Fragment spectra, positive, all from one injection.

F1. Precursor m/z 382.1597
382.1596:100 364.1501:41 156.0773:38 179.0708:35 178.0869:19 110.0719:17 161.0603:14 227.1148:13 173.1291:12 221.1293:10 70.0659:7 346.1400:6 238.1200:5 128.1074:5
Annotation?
Losses from the precursor: H2O to 364.1501, 2 H2O to 346.1400. Fragments with one fitting formula: 173.1291 C8H17N2O2+, 156.0773 C6H10N3O2+, 128.1074 C7H14NO+, 110.0719 C5H8N3+, 70.0659 C4H8N+. Often a marker: 110.0719 (histidine immonium), 70.0659 (proline immonium); isomers are possible. Formula: undetermined. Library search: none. It comes off at 377 s.

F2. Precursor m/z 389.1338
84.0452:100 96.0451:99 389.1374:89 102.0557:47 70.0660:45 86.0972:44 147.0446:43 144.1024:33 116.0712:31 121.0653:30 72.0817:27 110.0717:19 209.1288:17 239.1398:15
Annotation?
Candidate ion formulas, none certain: C19H21N2O7+, score 0.79. The first would be C19H20N2O7 as [M+H]+. If C19H21N2O7+: peaks explained: 209.1288 C11H17N2O2+, 147.0446 C9H7O2+, 144.1024 C7H14NO2+, 121.0653 C8H9O+, 116.0712 C5H10NO2+, 102.0557 C4H8NO2+, 96.0451 C5H6NO+, 86.0972 C5H12N+, 84.0452 C4H6NO+, 72.0817 C4H10N+, 70.0660 C4H8N+. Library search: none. It comes off at 375 s.

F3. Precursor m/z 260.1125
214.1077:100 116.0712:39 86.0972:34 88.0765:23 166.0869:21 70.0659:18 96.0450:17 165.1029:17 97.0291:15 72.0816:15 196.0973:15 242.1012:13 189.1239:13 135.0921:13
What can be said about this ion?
Composition C11H18NO6+; not identified further. This scan alone may not settle the call. (p = 0.94). It comes off at 377 s.
Peaks: 214.1077 C10H16NO4+ loss of CH2O2; 196.0973 C10H14NO3+ loss of CH2O2 + H2O; 166.0869 C9H12NO2+ loss of C2H6O4; 116.0712 C5H10NO2+; 97.0291 C5H5O2+; 96.0450 C5H6NO+; 88.0765 C4H10NO+; 86.0972 C5H12N+; 72.0816 C4H10N+; 70.0659 C4H8N+

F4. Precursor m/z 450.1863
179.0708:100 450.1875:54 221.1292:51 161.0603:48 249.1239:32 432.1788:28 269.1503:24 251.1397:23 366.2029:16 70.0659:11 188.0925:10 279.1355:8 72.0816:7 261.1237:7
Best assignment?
Best ion formula, uncertain: C21H28N3O8+. (p = 0.53). It comes off at 376 s.
Peaks: 450.1875 C21H28N3O8+ (precursor); 432.1788 C21H26N3O7+ loss of H2O; 366.2029 C18H28N3O5+ loss of C3O3; 279.1355 C14H19N2O4+; 269.1503 C13H21N2O4+; 261.1237 C14H17N2O3+; 251.1397 C13H19N2O3+; 249.1239 C13H17N2O3+; 221.1292 C12H17N2O2+; 188.0925 C8H14NO4+; 179.0708 C10H11O3+; 161.0603 C10H9O2+; 72.0816 C4H10N+; 70.0659 C4H8N+

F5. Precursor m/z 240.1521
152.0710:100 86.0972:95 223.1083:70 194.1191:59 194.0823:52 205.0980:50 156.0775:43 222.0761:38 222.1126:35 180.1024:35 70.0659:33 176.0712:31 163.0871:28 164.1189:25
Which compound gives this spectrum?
Fragments with one fitting formula: 164.1189 C9H14N3+, 86.0972 C5H12N+, 70.0659 C4H8N+. Often a marker: 86.0972 (leucine or isoleucine immonium), 70.0659 (proline immonium); isomers are possible. Formula: undetermined. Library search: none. It comes off at 375 s.

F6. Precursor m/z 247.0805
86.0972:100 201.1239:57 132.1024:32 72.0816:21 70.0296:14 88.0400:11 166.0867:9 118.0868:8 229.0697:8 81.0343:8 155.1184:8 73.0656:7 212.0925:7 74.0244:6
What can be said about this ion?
Fragments with one fitting formula: 88.0400 C3H6NO2+, 81.0343 C5H5O+, 74.0244 C2H4NO2+, 73.0656 C4H9O+, 72.0816 C4H10N+, 70.0296 C3H4NO+. Formula: undetermined. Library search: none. It comes off at 376 s.

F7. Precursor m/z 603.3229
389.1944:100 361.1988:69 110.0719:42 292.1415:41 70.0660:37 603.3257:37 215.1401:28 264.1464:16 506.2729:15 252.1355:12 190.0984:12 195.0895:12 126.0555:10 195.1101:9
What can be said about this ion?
Fragments with one fitting formula: 126.0555 C6H8NO2+, 110.0719 C5H8N3+, 70.0660 C4H8N+. Often a marker: 110.0719 (histidine immonium), 70.0660 (proline immonium); isomers are possible. Formula: undetermined. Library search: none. It comes off at 376 s.

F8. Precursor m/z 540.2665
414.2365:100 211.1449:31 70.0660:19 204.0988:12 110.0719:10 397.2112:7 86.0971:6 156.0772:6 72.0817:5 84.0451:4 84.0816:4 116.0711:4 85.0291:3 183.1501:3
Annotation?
Fragments with one fitting formula: 156.0772 C6H10N3O2+, 110.0719 C5H8N3+, 86.0971 C5H12N+, 70.0660 C4H8N+. Often a marker: 70.0660 (proline immonium); isomers are possible. Candidate ion formulas, none certain: C24H38N5O9+, score 0.11. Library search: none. It comes off at 375 s.

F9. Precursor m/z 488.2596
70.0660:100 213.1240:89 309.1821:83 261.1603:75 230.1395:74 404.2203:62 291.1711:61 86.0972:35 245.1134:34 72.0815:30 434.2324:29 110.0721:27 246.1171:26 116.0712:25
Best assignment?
C22H38N3O9+; most likely C22H37N3O9 as [M+H]+. No structure assigned. This scan alone may not settle the call. (p = 0.71). It comes off at 377 s.
Peaks: 404.2203 C21H30N3O5+ loss of CH8O4; 309.1821 C16H25N2O4+; 291.1711 C16H23N2O3+; 261.1603 C15H21N2O2+; 246.1171 C17H14N2+•; 245.1134 C10H17N2O5+; 230.1395 C11H20NO4+; 213.1240 C10H17N2O3+; 116.0712 C5H10NO2+; 110.0721 C5H8N3+; 86.0972 C5H12N+; 72.0815 C4H10N+; 70.0660 C4H8N+

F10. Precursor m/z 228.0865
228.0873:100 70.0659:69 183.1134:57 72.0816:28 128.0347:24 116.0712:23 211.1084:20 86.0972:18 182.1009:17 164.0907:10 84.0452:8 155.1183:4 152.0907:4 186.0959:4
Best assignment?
C10H14NO5+; most likely C10H13NO5 as [M+H]+. No structure assigned. (p = 0.74). It comes off at 375 s.
Peaks: 228.0873 C10H14NO5+ (precursor); 128.0347 C5H6NO3+; 116.0712 C5H10NO2+; 84.0452 C4H6NO+; 72.0816 C4H10N+; 70.0659 C4H8N+

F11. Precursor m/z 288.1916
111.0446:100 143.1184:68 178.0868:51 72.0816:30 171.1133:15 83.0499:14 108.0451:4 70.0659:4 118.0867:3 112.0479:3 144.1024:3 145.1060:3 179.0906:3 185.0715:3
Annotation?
Best ion formula, uncertain: C13H26N3O4+. (p = 0.56). It comes off at 376 s.
Peaks: 178.0868 C10H12NO2+; 171.1133 C8H15N2O2+; 143.1184 C7H15N2O+; 111.0446 C6H7O2+; 108.0451 C6H6NO+; 83.0499 C5H7O+; 72.0816 C4H10N+

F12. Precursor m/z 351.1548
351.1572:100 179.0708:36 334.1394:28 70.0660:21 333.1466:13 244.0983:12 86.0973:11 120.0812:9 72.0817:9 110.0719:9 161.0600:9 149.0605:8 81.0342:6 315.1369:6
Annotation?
Best ion formula, uncertain: C17H23N2O6+. (p = 0.82). It comes off at 377 s.
Peaks: 351.1572 C17H23N2O6+ (precursor); 333.1466 C17H21N2O5+ loss of H2O; 244.0983 C14H14NO3+; 179.0708 C10H11O3+; 161.0600 C10H9O2+; 149.0605 C9H9O2+; 120.0812 C8H10N+; 86.0973 C5H12N+; 81.0342 C5H5O+; 72.0817 C4H10N+; 70.0660 C4H8N+

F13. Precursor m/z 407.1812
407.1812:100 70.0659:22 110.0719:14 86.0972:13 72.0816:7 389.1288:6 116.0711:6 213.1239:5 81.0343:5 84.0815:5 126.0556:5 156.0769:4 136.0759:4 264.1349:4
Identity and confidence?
Fragments with one fitting formula: 136.0759 C8H10NO+, 126.0556 C6H8NO2+, 116.0711 C5H10NO2+, 110.0719 C5H8N3+, 86.0972 C5H12N+, 84.0815 C5H10N+, 81.0343 C5H5O+, 72.0816 C4H10N+, 70.0659 C4H8N+. Often a marker: 136.0759 (tyrosine immonium), 110.0719 (histidine immonium), 86.0972 (leucine or isoleucine immonium); isomers are possible. Formula: undetermined. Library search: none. It comes off at 377 s.

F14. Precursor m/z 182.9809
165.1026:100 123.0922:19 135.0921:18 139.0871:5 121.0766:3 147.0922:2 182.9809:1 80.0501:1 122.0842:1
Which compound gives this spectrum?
Formula: undetermined. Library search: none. It comes off at 377 s.

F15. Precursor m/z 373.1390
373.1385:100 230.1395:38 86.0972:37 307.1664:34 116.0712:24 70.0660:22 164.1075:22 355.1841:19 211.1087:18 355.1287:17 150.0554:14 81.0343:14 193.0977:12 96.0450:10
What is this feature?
Fragments with one fitting formula: 164.1075 C10H14NO+, 116.0712 C5H10NO2+, 96.0450 C5H6NO+, 86.0972 C5H12N+, 81.0343 C5H5O+, 70.0660 C4H8N+. Often a marker: 86.0972 (leucine or isoleucine immonium), 70.0660 (proline immonium); isomers are possible. Formula: undetermined. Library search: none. It comes off at 375 s.

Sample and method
Source given for the study: cereal vinegar sediment (food)
Instrument: Q Exactive HF-X
Study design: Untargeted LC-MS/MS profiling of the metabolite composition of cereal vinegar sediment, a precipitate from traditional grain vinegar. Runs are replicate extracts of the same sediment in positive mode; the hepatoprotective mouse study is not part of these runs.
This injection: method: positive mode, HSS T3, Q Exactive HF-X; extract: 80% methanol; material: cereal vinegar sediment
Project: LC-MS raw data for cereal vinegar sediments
Keywords: cereal vinegar sediment, LC-MS
Accession: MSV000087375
